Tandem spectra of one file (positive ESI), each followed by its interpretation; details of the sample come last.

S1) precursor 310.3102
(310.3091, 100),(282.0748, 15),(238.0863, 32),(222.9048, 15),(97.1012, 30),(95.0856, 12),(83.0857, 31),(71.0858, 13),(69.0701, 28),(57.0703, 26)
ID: Best ion formula, uncertain: C20H40NO+. It comes off at 7.8 min.
Annotated peaks: 57.0703: C4H9+; 69.0701: C5H9+; 71.0858: C5H11+; 83.0857: C6H11+; 95.0856: C7H11+; 97.1012: C7H13+; 310.3091: C20H40NO+ precursor

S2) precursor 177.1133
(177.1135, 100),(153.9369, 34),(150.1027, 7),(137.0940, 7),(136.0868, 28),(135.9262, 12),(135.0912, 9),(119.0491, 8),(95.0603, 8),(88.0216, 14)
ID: Best ion formula, uncertain: C9H13N4+. This scan alone may not settle the call. It comes off at 9.2 min.

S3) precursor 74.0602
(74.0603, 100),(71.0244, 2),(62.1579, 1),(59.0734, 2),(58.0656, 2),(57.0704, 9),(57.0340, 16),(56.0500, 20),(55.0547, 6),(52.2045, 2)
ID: Best ion formula, uncertain: C3H8NO+. It comes off at 5.9 min.
Chance of each structure for C3H7NO [M+H]+: N-Methylacetamide, CNC(C)=O, p=0.07; Propanamide, CCC(N)=O, p=0.07; 3-methylaziridin-2-ol, CC1NC1O, p=0.07; Acetone oxime, CC(C)=NO, p=0.06; 3-aminoprop-2-en-1-ol, NC=CCO, p=0.05; not listed, p=0.68
Annotated peaks: 56.0500: C3H6N+ (H2O lost); 57.0340: C3H5O+ (NH3 lost); 74.0603: C3H8NO+ precursor

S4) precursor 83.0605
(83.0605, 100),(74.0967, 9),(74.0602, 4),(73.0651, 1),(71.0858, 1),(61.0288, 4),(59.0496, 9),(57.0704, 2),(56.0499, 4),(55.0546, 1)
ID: Best ion formula, uncertain: C4H7N2+. It comes off at 7.5 min.

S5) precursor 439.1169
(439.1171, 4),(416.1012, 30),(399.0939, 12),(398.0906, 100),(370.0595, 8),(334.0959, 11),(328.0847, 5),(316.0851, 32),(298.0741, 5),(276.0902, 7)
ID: Ranked ion formulas (unconfirmed): C19H23N2O8S+ (score 0.23, explains 78%). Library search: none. It comes off at 6.5 min.

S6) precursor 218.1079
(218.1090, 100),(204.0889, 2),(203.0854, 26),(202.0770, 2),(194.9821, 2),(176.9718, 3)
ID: Ion C12H13FN3+, likely [M+H]+ of C12H12FN3; structure open. This scan alone may not settle the call. It comes off at 5.3 min.
Annotated peaks: 202.0770: C11H9FN3+ (CH4 lost); 203.0854: C11H10FN3+•; 218.1090: C12H13FN3+ precursor

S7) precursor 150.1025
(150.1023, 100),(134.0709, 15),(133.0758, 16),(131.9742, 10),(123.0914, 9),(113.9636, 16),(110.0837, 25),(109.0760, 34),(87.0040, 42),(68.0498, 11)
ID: Best ion formula, uncertain: C8H12N3+. It comes off at 9.2 min.
Annotated peaks: 68.0498: C4H6N+ (C4H6N2 lost); 109.0760: C6H9N2+ (C2H3N lost); 123.0914: C7H11N2+ (HCN lost); 133.0758: C8H9N2+ (NH3 lost); 134.0709: C7H8N3+ (CH4 lost); 150.1023: C8H12N3+ precursor

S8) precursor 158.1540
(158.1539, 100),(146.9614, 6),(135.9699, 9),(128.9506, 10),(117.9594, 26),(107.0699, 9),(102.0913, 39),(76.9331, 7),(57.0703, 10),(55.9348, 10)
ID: Ion C9H20NO+, likely [M+H]+ of C9H19NO; structure open. It comes off at 5.8 min.

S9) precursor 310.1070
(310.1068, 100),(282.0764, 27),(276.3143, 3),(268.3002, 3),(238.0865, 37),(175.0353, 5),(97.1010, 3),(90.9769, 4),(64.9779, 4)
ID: Ion C18H16NO4+, likely [M+H]+ of C18H15NO4; structure open. It comes off at 10.0 min.
Chance of each structure for C18H15NO4 [M+H]+: ethyl 4-(1,3-dioxo-4H-isoquinolin-2-yl)benzoate, CCOC(=O)c1ccc(N2C(=O)Cc3ccccc3C2=O)cc1, p=0.30; ethyl 2-(4-hydroxyphenyl)-4-oxoquinoline-1-carboxylate, CCOC(=O)n1c(-c2ccc(O)cc2)cc(=O)c2ccccc21, p=0.14; not listed, p=0.56
Annotated peaks: 238.0865: C15H12NO2+ (C3H4O2 lost); 282.0764: C16H12NO4+ (C2H4 lost); 310.1068: C18H16NO4+ precursor

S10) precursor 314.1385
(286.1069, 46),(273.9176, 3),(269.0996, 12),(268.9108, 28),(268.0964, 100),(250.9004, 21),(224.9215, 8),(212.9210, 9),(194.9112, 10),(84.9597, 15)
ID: Likely Coumarin 314, CCOC(=O)c1cc2cc3c4c(c2oc1=O)CCCN4CCC3 or a close isomer (C18H19NO4, [M+H]+). Likely class: Coumarins and derivatives. It comes off at 7.4 min.
Chance of each structure for C18H19NO4 [M+H]+: Coumarin 314, CCOC(=O)c1cc2cc3c4c(c2oc1=O)CCCN4CCC3, p=0.44; not listed, p=0.56
Annotated peaks: 268.0964: C16H14NO3+ (C2H6O lost); 286.1069: C16H16NO4+ (C2H4 lost)

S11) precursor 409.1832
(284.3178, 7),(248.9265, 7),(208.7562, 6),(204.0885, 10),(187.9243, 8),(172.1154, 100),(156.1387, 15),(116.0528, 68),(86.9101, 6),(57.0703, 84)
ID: Formula: undetermined. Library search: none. It comes off at 9.1 min.

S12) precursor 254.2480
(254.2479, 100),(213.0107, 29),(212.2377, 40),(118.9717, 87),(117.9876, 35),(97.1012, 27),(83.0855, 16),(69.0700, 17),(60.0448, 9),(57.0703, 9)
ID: Composition C16H32NO+; not identified further. It comes off at 10.2 min.

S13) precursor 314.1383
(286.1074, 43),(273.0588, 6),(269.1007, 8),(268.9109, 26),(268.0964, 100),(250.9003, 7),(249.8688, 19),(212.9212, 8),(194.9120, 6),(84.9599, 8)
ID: Likely Coumarin 314, CCOC(=O)c1cc2cc3c4c(c2oc1=O)CCCN4CCC3 or a close isomer (C18H19NO4, [M+H]+). Likely class: Coumarins and derivatives. It comes off at 8.5 min.
Chance of each structure for C18H19NO4 [M+H]+: Coumarin 314, CCOC(=O)c1cc2cc3c4c(c2oc1=O)CCCN4CCC3, p=0.43; not listed, p=0.57
Annotated peaks: 268.0964: C16H14NO3+ (C2H6O lost); 286.1074: C16H16NO4+ (C2H4 lost)

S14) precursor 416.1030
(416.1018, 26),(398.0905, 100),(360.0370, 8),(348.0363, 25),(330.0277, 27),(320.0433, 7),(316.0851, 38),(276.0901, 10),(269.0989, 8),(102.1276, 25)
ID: Formula: undetermined. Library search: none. It comes off at 6.5 min.

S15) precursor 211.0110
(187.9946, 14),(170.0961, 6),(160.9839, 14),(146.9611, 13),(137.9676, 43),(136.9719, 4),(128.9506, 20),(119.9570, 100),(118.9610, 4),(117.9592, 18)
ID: Reads as inorganic or metal-containing ion. It comes off at 9.8 min.

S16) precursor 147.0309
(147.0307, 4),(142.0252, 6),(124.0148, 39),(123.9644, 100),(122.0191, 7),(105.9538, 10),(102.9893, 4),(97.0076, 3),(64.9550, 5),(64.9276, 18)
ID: Reads as inorganic or metal-containing ion. This scan alone may not settle the call. It comes off at 6.0 min.

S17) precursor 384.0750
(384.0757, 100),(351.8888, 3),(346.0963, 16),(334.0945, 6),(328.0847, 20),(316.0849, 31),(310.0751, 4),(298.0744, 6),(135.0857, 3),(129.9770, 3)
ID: Precursor loses C2H2O3 to 310.0751, C3H2O3 to 298.0744. Formula: undetermined. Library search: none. It comes off at 6.1 min.

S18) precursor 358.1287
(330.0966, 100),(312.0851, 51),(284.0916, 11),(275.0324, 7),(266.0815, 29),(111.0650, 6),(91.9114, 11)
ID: Ion C19H20NO6+, likely [M+H]+ of C19H19NO6; structure open. It comes off at 5.5 min.
Chance of each structure for C19H19NO6 [M+H]+: CCOC(=O)c1cn2c(cc1=O)-c1cc3c(cc1CC2)OCC(O)CO3, p=0.10; not listed, p=0.90
Annotated peaks: 266.0815: C16H12NO3+ (C3H8O3 lost); 284.0916: C16H14NO4+ (C3H6O2 lost); 312.0851: C17H14NO5+ (C2H6O lost); 330.0966: C17H16NO6+ (C2H4 lost)

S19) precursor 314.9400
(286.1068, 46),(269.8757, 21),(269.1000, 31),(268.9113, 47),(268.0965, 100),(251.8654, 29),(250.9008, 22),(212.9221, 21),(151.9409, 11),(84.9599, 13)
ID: Reads as inorganic or metal-containing ion. It comes off at 8.3 min.

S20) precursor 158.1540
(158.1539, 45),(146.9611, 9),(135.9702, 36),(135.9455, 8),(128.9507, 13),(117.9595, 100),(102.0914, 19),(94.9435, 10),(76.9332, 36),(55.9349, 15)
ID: Ion C9H20NO+, likely [M+H]+ of C9H19NO; structure open. Much of the strong signal is not assigned to this ion. It comes off at 7.2 min.

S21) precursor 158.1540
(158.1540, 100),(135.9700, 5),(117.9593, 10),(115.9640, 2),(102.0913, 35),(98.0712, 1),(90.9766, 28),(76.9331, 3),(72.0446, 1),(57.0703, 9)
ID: Ion C9H20NO+, likely [M+H]+ of C9H19NO; structure open. It comes off at 9.9 min.
Annotated peaks: 57.0703: C4H9+; 102.0913: C5H12NO+ (C4H8 lost); 158.1540: C9H20NO+ precursor

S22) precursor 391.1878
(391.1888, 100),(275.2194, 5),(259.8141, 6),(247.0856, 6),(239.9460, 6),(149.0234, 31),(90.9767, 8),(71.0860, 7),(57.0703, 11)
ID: Formula: undetermined. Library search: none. It comes off at 8.1 min.

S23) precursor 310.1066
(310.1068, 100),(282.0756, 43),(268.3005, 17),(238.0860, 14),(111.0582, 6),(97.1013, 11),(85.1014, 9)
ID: Best ion formula, uncertain: C18H16NO4+. It comes off at 6.8 min.
Chance of each structure for C18H15NO4 [M+H]+: ethyl 4-(1,3-dioxo-4H-isoquinolin-2-yl)benzoate, CCOC(=O)c1ccc(N2C(=O)Cc3ccccc3C2=O)cc1, p=0.17; not listed, p=0.83
Annotated peaks: 238.0860: C15H12NO2+ (C3H4O2 lost); 282.0756: C16H12NO4+ (C2H4 lost); 310.1068: C18H16NO4+ precursor

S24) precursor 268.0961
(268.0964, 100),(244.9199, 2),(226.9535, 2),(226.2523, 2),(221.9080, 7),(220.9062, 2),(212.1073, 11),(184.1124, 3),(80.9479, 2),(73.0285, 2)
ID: Composition C16H14NO3+; not identified further. It comes off at 7.0 min.

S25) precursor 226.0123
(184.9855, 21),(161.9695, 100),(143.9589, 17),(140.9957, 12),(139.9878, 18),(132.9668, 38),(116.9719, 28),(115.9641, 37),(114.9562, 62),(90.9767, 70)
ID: Reads as inorganic or metal-containing ion. It comes off at 10.0 min.

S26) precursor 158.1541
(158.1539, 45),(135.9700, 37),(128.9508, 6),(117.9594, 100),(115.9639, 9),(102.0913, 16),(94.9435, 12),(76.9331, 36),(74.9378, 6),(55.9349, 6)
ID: Best ion formula, uncertain: C9H20NO+. Much of the strong signal is not assigned to this ion. It comes off at 7.8 min.

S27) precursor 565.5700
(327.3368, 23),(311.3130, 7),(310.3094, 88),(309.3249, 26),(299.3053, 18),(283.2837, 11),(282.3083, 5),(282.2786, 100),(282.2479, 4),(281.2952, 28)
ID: Likely N-[2-(hexadecanoylamino)ethyl]octadecanamide, CCCCCCCCCCCCCCCCCC(=O)NCCNC(=O)CCCCCCCCCCCCCCC or a close isomer (C36H72N2O2, [M+H]+). It comes off at 9.9 min.
Chance of each structure for C36H72N2O2 [M+H]+: N-[2-(hexadecanoylamino)ethyl]octadecanamide, CCCCCCCCCCCCCCCCCC(=O)NCCNC(=O)CCCCCCCCCCCCCCC, p=0.73; not listed, p=0.27
Annotated peaks: 281.2952: C18H37N2+; 282.2786: C18H36NO+; 299.3053: C18H39N2O+; 309.3249: C20H41N2+; 310.3094: C20H40NO+; 327.3368: C20H43N2O+

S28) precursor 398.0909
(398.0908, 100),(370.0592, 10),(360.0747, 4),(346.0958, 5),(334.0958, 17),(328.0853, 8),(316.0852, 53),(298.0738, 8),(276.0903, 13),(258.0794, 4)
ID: Precursor loses C2H4 to 370.0592. Ranked ion formulas (unconfirmed): C17H20NO8S+ (score 0.56, explains 89%). Assuming C17H20NO8S+: main product ions: 370.0592 C15H16NO8S+, 360.0747 C14H18NO8S+, 328.0853 C14H18NO6S+, 316.0852 C13H18NO6S+, 298.0738 C13H16NO5S+, 258.0794 C11H16NO4S+. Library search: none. It comes off at 6.5 min.

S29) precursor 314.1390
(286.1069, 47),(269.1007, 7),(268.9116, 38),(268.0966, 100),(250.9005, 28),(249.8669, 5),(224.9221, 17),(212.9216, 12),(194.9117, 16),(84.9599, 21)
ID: Likely Coumarin 314, CCOC(=O)c1cc2cc3c4c(c2oc1=O)CCCN4CCC3 or a close isomer (C18H19NO4, [M+H]+). Likely class: Coumarins and derivatives. It comes off at 7.9 min.
Chance of each structure for C18H19NO4 [M+H]+: Coumarin 314, CCOC(=O)c1cc2cc3c4c(c2oc1=O)CCCN4CCC3, p=0.43; not listed, p=0.57
Annotated peaks: 268.0966: C16H14NO3+ (C2H6O lost); 286.1069: C16H16NO4+ (C2H4 lost)

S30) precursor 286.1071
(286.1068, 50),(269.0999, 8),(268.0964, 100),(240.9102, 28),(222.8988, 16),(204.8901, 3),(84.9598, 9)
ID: Best ion formula, uncertain: C16H16NO4+. This ion alone may not settle the call. It comes off at 6.0 min.
Annotated peaks: 268.0964: C16H14NO3+ (H2O lost); 286.1068: C16H16NO4+ precursor

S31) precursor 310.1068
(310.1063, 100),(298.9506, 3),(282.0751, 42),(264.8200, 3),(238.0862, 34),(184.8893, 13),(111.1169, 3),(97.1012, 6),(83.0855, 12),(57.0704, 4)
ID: Best ion formula, uncertain: C18H16NO4+. It comes off at 9.0 min.
Chance of each structure for C18H15NO4 [M+H]+: ethyl 4-(1,3-dioxo-4H-isoquinolin-2-yl)benzoate, CCOC(=O)c1ccc(N2C(=O)Cc3ccccc3C2=O)cc1, p=0.17; not listed, p=0.83
Annotated peaks: 57.0704: C4H9+; 238.0862: C15H12NO2+ (C3H4O2 lost); 282.0751: C16H12NO4+ (C2H4 lost); 310.1063: C18H16NO4+ precursor

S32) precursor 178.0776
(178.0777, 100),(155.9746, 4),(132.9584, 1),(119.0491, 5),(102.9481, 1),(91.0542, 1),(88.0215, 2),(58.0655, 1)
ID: Formula: undetermined. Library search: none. It comes off at 5.3 min.

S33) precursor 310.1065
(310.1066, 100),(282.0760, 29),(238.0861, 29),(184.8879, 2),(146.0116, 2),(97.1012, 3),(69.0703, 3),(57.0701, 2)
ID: Best ion formula, uncertain: C18H16NO4+. It comes off at 9.5 min.
Chance of each structure for C18H15NO4 [M+H]+: ethyl 4-(1,3-dioxo-4H-isoquinolin-2-yl)benzoate, CCOC(=O)c1ccc(N2C(=O)Cc3ccccc3C2=O)cc1, p=0.18; not listed, p=0.82
Annotated peaks: 57.0701: C4H9+; 69.0703: C5H9+; 238.0861: C15H12NO2+ (C3H4O2 lost); 282.0760: C16H12NO4+ (C2H4 lost); 310.1066: C18H16NO4+ precursor

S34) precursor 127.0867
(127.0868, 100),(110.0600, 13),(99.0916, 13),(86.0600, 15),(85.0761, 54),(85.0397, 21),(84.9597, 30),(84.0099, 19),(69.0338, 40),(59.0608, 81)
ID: Tentatively 2,4-dimethyl-4,5-dihydro-1H-pyrimidin-6-one, CC1=NC(C)CC(=O)N1 (C6H10N2O, [M+H]+). It comes off at 7.9 min.
Chance of each structure for C6H10N2O [M+H]+: 2,4-dimethyl-4,5-dihydro-1H-pyrimidin-6-one, CC1=NC(C)CC(=O)N1, p=0.63; 2-methyl-1,4,5,6-tetrahydro-1,3-diazepin-7-one, CC1=NCCCC(=O)N1, p=0.04; not listed, p=0.33
Annotated peaks: 59.0608: C2H7N2+ (C4H4O lost); 69.0338: C4H5O+ (C2H6N2 lost); 85.0397: C3H5N2O+ (C3H6 lost); 85.0761: C4H9N2+ (C2H2O lost); 86.0600: C4H8NO+ (C2H3N lost); 99.0916: C5H11N2+ (CO lost); 110.0600: C6H8NO+ (NH3 lost); 127.0868: C6H11N2O+ precursor

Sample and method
Instrument: Q Exactive
Preparation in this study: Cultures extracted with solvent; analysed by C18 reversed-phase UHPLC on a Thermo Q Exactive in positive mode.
Run type: standard
Method: C18 RP-UHPLC positive, Q Exactive
Dataset: cheese cultures - Jan 2018
